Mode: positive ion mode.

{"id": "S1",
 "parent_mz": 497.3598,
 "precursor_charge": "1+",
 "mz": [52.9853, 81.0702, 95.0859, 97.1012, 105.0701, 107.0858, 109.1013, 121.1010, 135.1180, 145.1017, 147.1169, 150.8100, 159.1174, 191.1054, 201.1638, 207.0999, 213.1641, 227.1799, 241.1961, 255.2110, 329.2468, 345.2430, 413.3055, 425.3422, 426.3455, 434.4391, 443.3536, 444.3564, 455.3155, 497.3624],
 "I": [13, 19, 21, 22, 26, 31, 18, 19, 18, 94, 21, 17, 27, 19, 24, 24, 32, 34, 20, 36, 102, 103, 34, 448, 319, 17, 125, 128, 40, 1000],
 "ann": ["", "C6H9+", "C7H11+", "C7H13+", "C8H9+", "C8H11+", "", "C9H13+", "", "C11H13+", "C11H15+", "", "C12H15+", "C10H16NaO2+", "C15H21+", "C10H16NaO3+", "C16H21+", "C17H23+", "C18H25+", "C19H27+", "", "C22H33O3+", "C27H41O3+", "C29H45O2+", "C27H47NaO2+•", "", "C29H47O3+", "", "C27H44NaO4+", "precursor"]}
ID: Tentative composition C30H50NaO4+. Confidence 0.50. Elutes at 6.5 min.

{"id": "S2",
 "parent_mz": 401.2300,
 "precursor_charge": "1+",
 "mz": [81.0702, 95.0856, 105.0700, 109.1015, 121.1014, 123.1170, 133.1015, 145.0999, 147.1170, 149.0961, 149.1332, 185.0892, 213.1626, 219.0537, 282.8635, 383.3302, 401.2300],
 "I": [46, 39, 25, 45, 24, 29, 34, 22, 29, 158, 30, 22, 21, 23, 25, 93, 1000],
 "ann": ["C6H9+", "C7H11+", "C8H9+", "C8H13+", "C9H13+", "C9H15+", "C10H13+", "", "C11H15+", "C10H13O+", "C11H17+", "", "", "", "", "", "precursor"]}
ID: Tentative composition C22H34NaO5+. Confidence 0.73. Elutes at 6.5 min.

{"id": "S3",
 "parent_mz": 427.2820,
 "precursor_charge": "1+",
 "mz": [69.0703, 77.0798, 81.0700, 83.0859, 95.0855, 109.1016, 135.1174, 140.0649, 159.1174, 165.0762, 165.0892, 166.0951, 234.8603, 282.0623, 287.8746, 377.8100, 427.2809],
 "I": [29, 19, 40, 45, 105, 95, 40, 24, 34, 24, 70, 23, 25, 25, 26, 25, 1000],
 "ann": ["C5H9+", "", "C6H9+", "C6H11+", "C7H11+", "C8H13+", "C10H15+", "", "C12H15+", "", "C8H14NaO2+", "", "", "", "", "", "precursor"]}
ID: Tentative composition C25H40NaO4+. Confidence 0.54. Elutes at 6.5 min.

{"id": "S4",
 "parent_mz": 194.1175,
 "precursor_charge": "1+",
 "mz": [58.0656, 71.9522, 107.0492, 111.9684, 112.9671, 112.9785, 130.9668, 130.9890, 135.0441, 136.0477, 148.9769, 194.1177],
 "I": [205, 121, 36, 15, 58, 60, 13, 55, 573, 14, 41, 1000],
 "ann": ["C3H8N+", "", "C7H7O+", "", "", "", "", "", "C8H7O2+", "", "", "precursor"]}
ID: Likely formula C11H16NO2 ([M]+, ion C11H16NO2+). Confidence 0.80. Elutes at 6.5 min.
Ranked candidates for C11H16NO2 [M]+: (4-carboxyphenyl)methyl-trimethylazanium, C[N+](C)(C)Cc1ccc(C(=O)O)cc1 0.48 | (3-carboxyphenyl)methyl-trimethylazanium, C[N+](C)(C)Cc1cccc(C(=O)O)c1 0.03 | not listed 0.49

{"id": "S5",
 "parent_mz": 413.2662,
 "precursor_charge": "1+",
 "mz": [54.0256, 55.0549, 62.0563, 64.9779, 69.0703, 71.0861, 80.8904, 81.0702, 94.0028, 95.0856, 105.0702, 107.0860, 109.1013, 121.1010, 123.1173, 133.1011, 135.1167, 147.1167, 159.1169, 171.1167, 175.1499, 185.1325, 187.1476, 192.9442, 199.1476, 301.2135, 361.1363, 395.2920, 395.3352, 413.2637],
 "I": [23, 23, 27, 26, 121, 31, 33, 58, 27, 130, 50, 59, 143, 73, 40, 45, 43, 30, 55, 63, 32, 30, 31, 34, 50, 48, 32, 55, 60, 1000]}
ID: By mass alone: 171.1167 C13H15+, 159.1169 C12H15+, 147.1167 C11H15+, 135.1167 C10H15+, 133.1011 C10H13+, 123.1173 C9H15+, 121.1010 C9H13+, 109.1013 C8H13+, 107.0860 C8H11+, 105.0702 C8H9+, 95.0856 C7H11+, 81.0702 C6H9+, 71.0861 C5H11+, 69.0703 C5H9+, 55.0549 C4H7+. No confident formula. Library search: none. Elutes at 6.5 min.

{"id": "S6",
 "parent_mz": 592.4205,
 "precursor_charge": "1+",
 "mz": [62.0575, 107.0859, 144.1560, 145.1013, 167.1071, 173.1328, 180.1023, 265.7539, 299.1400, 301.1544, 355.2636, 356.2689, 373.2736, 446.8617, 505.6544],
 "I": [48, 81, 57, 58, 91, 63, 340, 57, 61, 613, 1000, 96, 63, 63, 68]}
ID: By mass alone: 173.1328 C13H17+, 167.1071 C10H15O2+, 145.1013 C11H13+, 107.0859 C8H11+. No confident formula. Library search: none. Elutes at 6.5 min.

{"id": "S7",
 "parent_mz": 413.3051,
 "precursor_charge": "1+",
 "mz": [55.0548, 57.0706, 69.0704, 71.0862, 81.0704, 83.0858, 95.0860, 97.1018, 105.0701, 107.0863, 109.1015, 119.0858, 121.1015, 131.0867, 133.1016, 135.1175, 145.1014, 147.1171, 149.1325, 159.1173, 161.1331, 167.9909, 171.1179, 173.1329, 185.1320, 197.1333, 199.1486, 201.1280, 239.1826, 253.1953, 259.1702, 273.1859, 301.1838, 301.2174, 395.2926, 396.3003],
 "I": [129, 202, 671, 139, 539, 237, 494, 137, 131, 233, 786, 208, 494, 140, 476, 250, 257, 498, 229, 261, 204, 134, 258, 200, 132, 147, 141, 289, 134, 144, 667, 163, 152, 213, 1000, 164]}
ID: By mass alone: 173.1329 C13H17+, 161.1331 C12H17+, 159.1173 C12H15+, 149.1325 C11H17+, 147.1171 C11H15+, 145.1014 C11H13+, 135.1175 C10H15+, 133.1016 C10H13+, 121.1015 C9H13+, 119.0858 C9H11+, 109.1015 C8H13+, 107.0863 C8H11+, 105.0701 C8H9+, 97.1018 C7H13+, 95.0860 C7H11+, 83.0858 C6H11+, 81.0704 C6H9+, 71.0862 C5H11+, 69.0704 C5H9+, 57.0706 C4H9+, 55.0548 C4H7+. No confident formula. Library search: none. Elutes at 6.5 min.

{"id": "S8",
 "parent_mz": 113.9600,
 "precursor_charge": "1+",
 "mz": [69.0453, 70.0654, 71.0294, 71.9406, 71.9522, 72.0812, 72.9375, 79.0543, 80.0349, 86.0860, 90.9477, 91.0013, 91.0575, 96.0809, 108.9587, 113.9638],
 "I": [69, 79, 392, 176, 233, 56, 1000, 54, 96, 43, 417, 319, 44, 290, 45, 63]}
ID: No confident formula. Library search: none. Elutes at 6.5 min.

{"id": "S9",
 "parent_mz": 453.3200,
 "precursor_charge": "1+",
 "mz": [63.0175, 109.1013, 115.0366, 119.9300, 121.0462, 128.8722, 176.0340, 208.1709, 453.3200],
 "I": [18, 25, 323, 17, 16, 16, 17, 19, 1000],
 "ann": ["", "C8H13+", "C3H8NaO3+", "", "", "", "", "", "precursor"]}
ID: Likely formula C24H46O6 ([M+Na]+, ion C24H46NaO6+). A better scan would help confirm this. Confidence 0.88. Elutes at 6.6 min.

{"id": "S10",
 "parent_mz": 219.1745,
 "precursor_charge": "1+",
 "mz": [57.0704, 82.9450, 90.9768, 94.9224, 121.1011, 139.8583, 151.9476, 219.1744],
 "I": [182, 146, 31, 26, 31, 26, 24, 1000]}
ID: Ion formula C15H23O+; adduct and structure open. A better scan would help confirm this. Elutes at 6.6 min.

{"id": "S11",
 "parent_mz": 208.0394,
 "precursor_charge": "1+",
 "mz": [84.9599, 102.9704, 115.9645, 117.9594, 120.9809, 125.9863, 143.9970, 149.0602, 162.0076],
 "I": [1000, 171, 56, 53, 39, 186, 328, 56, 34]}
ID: Likely calcium adduct ion: CaC7H10N3O2+. Confidence 0.80. Elutes at 6.6 min.

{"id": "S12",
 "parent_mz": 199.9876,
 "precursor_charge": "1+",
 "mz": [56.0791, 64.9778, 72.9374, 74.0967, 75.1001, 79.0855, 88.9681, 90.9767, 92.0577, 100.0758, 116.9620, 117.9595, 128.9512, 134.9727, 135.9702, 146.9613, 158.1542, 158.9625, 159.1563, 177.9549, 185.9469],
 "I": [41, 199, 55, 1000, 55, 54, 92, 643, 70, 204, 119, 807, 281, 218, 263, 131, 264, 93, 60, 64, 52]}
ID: Reads as inorganic or metal-containing ion. Confidence 0.80. Elutes at 6.7 min.

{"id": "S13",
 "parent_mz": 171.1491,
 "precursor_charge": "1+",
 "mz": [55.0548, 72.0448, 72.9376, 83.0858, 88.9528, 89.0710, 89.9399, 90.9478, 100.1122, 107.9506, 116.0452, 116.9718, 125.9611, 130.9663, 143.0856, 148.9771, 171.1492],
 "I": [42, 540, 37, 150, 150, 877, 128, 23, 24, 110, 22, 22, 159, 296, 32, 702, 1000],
 "ann": ["C4H7+", "C3H6NO+", "", "C6H11+", "", "C3H9N2O+", "", "", "", "", "", "", "", "", "", "", "precursor"]}
ID: Tentatively 3-Cyclohexyl-1,1-dimethylurea, CN(C)C(=O)NC1CCCCC1 (C9H18N2O, [M+H]+). Confidence 0.59. Elutes at 6.7 min.
Ranked candidates for C9H18N2O [M+H]+: 3-Cyclohexyl-1,1-dimethylurea, CN(C)C(=O)NC1CCCCC1 0.59 | not listed 0.41

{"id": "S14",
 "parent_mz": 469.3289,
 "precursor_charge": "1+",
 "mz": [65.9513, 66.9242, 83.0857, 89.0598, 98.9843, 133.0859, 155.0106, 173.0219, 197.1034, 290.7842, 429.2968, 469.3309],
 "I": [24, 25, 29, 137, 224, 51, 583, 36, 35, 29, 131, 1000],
 "ann": ["", "", "C6H11+", "", "", "", "", "C8H6NaO3+", "", "", "C25H42NaO4+", "precursor"]}
ID: Tentative composition C28H46NaO4+. This spectrum alone may not be enough to confirm it. Confidence 0.57. Elutes at 6.7 min.

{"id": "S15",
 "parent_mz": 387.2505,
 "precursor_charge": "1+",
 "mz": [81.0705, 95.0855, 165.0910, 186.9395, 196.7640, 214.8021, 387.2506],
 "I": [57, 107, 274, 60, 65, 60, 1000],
 "ann": ["C6H9+", "C7H11+", "C10H13O2+", "", "", "", "precursor"]}
ID: Tentative composition C22H36NaO4+. Confidence 0.83. Elutes at 6.7 min.

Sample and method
Species: Rattus norvegicus
MS platform: Q Exactive
Preparation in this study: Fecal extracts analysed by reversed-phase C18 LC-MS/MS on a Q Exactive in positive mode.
Treatment: prebiotic diet
Setting: normal light-dark cycle
Material: feces
Dataset: ONR Primary - Rat - fecal
Keywords: ONR, Stool, metabolomics, sleep, GNPS
Accession: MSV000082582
